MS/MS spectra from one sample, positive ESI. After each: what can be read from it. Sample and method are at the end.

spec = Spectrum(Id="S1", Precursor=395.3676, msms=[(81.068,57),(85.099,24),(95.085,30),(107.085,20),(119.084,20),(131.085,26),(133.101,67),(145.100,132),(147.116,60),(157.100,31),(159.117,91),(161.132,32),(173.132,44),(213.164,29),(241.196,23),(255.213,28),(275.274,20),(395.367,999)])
Best ion formula, uncertain: C29H47+. Observed at 8.2 min.
Structure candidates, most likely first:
Ikshusterol, CCC(CCC(C)C1CCC2C3C(O)C=C4CC(O)CCC4(C)C3CCC12C)C(C)C as [M+H-2H2O]+, p=19%
Stigmast-4-ene-3,6-diol, CCC(CCC(C)C1CCC2C3CC(O)C4=CC(O)CCC4(C)C3CCC12C)C(C)C as [M+H-2H2O]+, p=4%
CCC(CCC(C)C1CCC2C3C=CC4=CC=CCC4(C)C3CCC12C)C(C)C as [M+H]+, p=4%
not listed, p=73%
Assigned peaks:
395.367 precursor
213.164 C16H21+ loss of C13H26
173.132 C13H17+
161.132 C12H17+
159.117 C12H15+
157.100 C12H13+
147.116 C11H15+
145.100 C11H13+
133.101 C10H13+
131.085 C10H11+
107.085 C8H11+
95.085 C7H11+

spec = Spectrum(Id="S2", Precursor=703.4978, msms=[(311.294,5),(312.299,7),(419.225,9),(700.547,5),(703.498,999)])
[M+Na]+ of C36H72O11; a weak lead is CCCCCCCCCCCCCCCCCC(=O)OCCOCCOCCOCCOCCOCCOCCOCCOCCO or something close to it. Observed at 7.9 min.
Structure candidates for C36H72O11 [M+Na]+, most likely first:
CCCCCCCCCCCCCCCCCC(=O)OCCOCCOCCOCCOCCOCCOCCOCCOCCO, p=51%
not listed, p=49%
Assigned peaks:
703.498 precursor
419.225 C18H36NaO9+
311.294 C20H39O2+

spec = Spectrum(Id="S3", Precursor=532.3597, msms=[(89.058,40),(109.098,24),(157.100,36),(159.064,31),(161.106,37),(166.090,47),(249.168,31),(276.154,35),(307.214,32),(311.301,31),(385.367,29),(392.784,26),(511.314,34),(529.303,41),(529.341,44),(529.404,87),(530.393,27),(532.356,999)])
Low-mass fragments fit 161.106 C10H13N2+, 157.100 C12H13+. Observed at 8.1 min.

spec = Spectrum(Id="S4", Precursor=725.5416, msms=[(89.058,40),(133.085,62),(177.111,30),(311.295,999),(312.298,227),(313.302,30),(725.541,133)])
[M+H]+ of C38H76O12; a weak lead is CCCCCCCCCCCCCCCCCC(=O)OCCOCCOCCOCCOCCOCCOCCOCCOCCOCCO or something close to it. Observed at 7.9 min.
Structure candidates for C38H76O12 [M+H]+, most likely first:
CCCCCCCCCCCCCCCCCC(=O)OCCOCCOCCOCCOCCOCCOCCOCCOCCOCCO, p=58%
not listed, p=42%
Assigned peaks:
725.541 precursor
311.295 C20H39O2+
133.085 C6H13O3+

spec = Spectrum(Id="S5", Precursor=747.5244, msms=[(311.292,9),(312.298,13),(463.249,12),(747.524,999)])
Best ion formula, uncertain: C38H76NaO12+. Observed at 7.9 min.
Assigned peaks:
747.524 precursor
463.249 C20H40NaO10+
311.292 C20H39O2+

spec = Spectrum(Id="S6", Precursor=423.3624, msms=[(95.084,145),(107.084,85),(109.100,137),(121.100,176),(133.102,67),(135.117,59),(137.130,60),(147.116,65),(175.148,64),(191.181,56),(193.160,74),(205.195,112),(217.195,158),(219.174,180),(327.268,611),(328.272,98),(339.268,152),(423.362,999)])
C30H47O+; most likely C30H46O as [M+H]+. No structure assigned. Observed at 8.2 min.
Assigned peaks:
423.362 precursor
339.268 C24H35O+ loss of C6H12
327.268 C23H35O+ loss of C7H12
219.174 C15H23O+
217.195 C16H25+
205.195 C15H25+
175.148 C13H19+
147.116 C11H15+
135.117 C10H15+
133.102 C10H13+
109.100 C8H13+

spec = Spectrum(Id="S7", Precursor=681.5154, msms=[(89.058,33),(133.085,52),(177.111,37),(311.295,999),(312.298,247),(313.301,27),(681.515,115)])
[M+H]+ of C36H72O11; a weak lead is CCCCCCCCCCCCCCCCCC(=O)OCCOCCOCCOCCOCCOCCOCCOCCOCCO or something close to it. Observed at 7.9 min.
Structure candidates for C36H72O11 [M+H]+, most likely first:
CCCCCCCCCCCCCCCCCC(=O)OCCOCCOCCOCCOCCOCCOCCOCCOCCO, p=68%
not listed, p=32%
Assigned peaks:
681.515 precursor
311.295 C20H39O2+
133.085 C6H13O3+

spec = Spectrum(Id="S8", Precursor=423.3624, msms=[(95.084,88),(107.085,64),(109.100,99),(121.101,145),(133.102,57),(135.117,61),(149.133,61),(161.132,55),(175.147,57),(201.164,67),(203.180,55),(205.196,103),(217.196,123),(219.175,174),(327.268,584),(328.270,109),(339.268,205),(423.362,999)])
C30H47O+; most likely C30H46O as [M+H]+. No structure assigned. Observed at 8.2 min.
Assigned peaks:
423.362 precursor
339.268 C24H35O+ loss of C6H12
327.268 C23H35O+ loss of C7H12
203.180 C15H23+
175.147 C13H19+
161.132 C12H17+
149.133 C11H17+
135.117 C10H15+
133.102 C10H13+
121.101 C9H13+
107.085 C8H11+

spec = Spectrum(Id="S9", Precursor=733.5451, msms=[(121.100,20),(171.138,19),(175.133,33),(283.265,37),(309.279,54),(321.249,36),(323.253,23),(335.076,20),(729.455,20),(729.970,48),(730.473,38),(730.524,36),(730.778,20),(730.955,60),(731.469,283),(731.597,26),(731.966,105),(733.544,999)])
Best ion formula, uncertain: C38H78NaO11+. This ion alone may not settle the call. Observed at 8.2 min.

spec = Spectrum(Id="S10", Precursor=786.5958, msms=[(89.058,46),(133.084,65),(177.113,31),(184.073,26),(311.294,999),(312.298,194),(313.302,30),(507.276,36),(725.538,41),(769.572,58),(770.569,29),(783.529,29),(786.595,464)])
Best ion formula, uncertain: C40H84NO13+. This ion alone may not settle the call. Observed at 7.9 min.
Assigned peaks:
786.595 precursor
725.538 C38H77O12+ loss of C2H7NO
311.294 C20H39O2+
89.058 C4H9O2+

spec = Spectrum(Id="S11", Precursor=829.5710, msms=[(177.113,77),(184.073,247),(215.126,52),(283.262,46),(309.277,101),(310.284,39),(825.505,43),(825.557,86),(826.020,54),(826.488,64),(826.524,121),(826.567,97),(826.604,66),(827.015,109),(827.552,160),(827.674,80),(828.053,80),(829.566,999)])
A weak lead: PC 36:5;O2, C44H78NO10P, [M+NH4]+. Observed at 8.3 min.

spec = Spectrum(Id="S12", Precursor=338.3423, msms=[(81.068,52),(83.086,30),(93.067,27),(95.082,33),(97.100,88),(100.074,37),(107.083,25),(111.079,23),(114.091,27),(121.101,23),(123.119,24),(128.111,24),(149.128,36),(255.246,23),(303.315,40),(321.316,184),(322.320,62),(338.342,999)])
Ion formula C22H44NO+; adduct and structure open. A better scan would help confirm this. Observed at 8.2 min.

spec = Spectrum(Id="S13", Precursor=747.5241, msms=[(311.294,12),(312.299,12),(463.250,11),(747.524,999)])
Best ion formula, uncertain: C38H76NaO12+. Observed at 7.9 min.
Assigned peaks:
747.524 precursor
463.250 C20H40NaO10+
311.294 C20H39O2+

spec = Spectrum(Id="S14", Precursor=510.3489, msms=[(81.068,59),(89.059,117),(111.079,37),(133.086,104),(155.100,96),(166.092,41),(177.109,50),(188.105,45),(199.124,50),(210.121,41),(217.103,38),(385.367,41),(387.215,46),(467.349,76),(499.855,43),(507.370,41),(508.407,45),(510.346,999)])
Best ion formula, uncertain: C25H54NO5P2+. A better scan would help confirm this. Observed at 8.1 min.

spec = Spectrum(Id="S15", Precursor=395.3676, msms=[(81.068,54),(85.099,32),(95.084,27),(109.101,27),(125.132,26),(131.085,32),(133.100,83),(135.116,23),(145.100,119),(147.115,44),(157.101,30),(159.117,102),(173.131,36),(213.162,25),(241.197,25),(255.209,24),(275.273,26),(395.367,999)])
Best ion formula, uncertain: C29H47+. Observed at 8.2 min.
Structure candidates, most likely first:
Ikshusterol, CCC(CCC(C)C1CCC2C3C(O)C=C4CC(O)CCC4(C)C3CCC12C)C(C)C as [M+H-2H2O]+, p=19%
Stigmast-4-ene-3,6-diol, CCC(CCC(C)C1CCC2C3CC(O)C4=CC(O)CCC4(C)C3CCC12C)C(C)C as [M+H-2H2O]+, p=4%
CCC(CCC(C)C1CCC2C3C=CC4=CC=CCC4(C)C3CCC12C)C(C)C as [M+H]+, p=4%
not listed, p=73%
Assigned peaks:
395.367 precursor
275.273 C20H35+ loss of C9H12
255.209 C19H27+ loss of C10H20
213.162 C16H21+ loss of C13H26
159.117 C12H15+
157.101 C12H13+
147.115 C11H15+
145.100 C11H13+
135.116 C10H15+
133.100 C10H13+
131.085 C10H11+
125.132 C9H17+
109.101 C8H13+

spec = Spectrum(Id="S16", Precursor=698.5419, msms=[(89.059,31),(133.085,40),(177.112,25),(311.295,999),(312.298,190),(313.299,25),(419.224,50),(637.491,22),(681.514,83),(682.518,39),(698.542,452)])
[M+NH4]+ of C36H72O11; probably CCCCCCCCCCCCCCCCCC(=O)OCCOCCOCCOCCOCCOCCOCCOCCOCCO or a near isomer. Observed at 7.9 min.
Structure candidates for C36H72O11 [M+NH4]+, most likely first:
CCCCCCCCCCCCCCCCCC(=O)OCCOCCOCCOCCOCCOCCOCCOCCOCCO, p=70%
not listed, p=30%
Assigned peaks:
698.542 precursor
681.514 C36H73O11+ loss of NH3
311.295 C20H39O2+

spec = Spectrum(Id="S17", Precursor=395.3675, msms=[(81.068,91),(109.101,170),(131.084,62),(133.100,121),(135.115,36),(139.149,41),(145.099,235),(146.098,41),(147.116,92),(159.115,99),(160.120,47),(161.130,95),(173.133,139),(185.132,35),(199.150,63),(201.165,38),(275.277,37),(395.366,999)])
Ion formula C29H47+; adduct and structure open. A better scan would help confirm this. Observed at 8.2 min.

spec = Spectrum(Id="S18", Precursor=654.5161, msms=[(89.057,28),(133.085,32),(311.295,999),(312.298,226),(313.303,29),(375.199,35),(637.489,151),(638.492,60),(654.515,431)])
[M+NH4]+ of C34H68O10; probably CCCCCCCCCCCCCCCCCC(=O)OCCOCCOCCOCCOCCOCCOCCOCCO or a near isomer. Likely class: Fatty Acyls. Observed at 7.9 min.
Structure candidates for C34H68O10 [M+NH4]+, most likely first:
CCCCCCCCCCCCCCCCCC(=O)OCCOCCOCCOCCOCCOCCOCCOCCO, p=72%
not listed, p=28%
Assigned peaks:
654.515 precursor
637.489 C34H69O10+ loss of NH3
311.295 C20H39O2+

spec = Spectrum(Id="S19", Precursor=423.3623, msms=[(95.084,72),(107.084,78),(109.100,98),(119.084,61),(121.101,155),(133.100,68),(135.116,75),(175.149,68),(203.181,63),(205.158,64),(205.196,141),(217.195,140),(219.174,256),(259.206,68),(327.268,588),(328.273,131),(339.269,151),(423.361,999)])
C30H47O+; most likely C30H46O as [M+H]+. No structure assigned. Observed at 8.2 min.
Assigned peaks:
423.361 precursor
339.269 C24H35O+ loss of C6H12
327.268 C23H35O+ loss of C7H12
259.206 C18H27O+ loss of C12H20
219.174 C15H23O+
217.195 C16H25+
205.158 C14H21O+
135.116 C10H15+
133.100 C10H13+
121.101 C9H13+
119.084 C9H11+
109.100 C8H13+
107.084 C8H11+

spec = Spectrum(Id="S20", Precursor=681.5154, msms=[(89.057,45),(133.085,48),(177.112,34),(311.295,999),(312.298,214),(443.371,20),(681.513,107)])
[M+H]+ of C36H72O11; a weak lead is CCCCCCCCCCCCCCCCCC(=O)OCCOCCOCCOCCOCCOCCOCCOCCOCCO or something close to it. Likely class: Fatty Acyls. Observed at 7.9 min.
Structure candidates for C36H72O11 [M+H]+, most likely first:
CCCCCCCCCCCCCCCCCC(=O)OCCOCCOCCOCCOCCOCCOCCOCCOCCO, p=68%
not listed, p=32%
Assigned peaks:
681.513 precursor
311.295 C20H39O2+
133.085 C6H13O3+

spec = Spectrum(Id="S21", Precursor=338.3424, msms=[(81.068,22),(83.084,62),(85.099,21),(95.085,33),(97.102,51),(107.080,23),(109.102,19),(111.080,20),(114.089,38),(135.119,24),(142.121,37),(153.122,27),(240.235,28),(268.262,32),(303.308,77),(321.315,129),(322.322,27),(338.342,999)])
Probably FA 22:1 amide, C22H43NO, as [M+H]+. Observed at 8.2 min.

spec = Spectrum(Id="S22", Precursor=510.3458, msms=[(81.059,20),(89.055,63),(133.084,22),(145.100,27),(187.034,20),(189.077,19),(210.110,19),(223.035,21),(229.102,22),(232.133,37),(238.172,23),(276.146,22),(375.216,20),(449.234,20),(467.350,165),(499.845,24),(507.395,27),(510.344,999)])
Best ion formula, uncertain: C25H54NO5P2+. A better scan would help confirm this. Observed at 8.1 min.

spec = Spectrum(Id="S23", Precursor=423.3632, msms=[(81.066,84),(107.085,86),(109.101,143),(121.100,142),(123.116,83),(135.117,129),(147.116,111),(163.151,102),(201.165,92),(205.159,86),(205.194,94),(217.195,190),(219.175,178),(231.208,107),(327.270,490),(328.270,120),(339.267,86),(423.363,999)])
Ion formula C30H47O+; adduct and structure open. A better scan would help confirm this. Observed at 8.2 min.
Assigned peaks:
423.363 precursor
339.267 C24H35O+ loss of C6H12
219.175 C15H23O+
217.195 C16H25+
205.194 C15H25+
147.116 C11H15+
135.117 C10H15+
123.116 C9H15+
121.100 C9H13+
109.101 C8H13+
107.085 C8H11+

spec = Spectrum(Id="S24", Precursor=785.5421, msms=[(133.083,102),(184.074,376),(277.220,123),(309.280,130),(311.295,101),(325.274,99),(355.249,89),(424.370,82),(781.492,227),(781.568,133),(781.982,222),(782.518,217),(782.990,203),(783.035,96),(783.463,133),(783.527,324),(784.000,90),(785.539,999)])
Best ion formula, uncertain: C42H78N2O9P+. Observed at 8.3 min.

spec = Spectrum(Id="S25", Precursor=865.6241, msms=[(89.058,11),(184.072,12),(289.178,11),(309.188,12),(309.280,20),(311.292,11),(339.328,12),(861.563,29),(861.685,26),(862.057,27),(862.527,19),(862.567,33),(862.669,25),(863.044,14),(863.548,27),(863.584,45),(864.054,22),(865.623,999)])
Best ion formula, uncertain: C44H90NaO14+. This ion alone may not settle the call. Observed at 8.2 min.
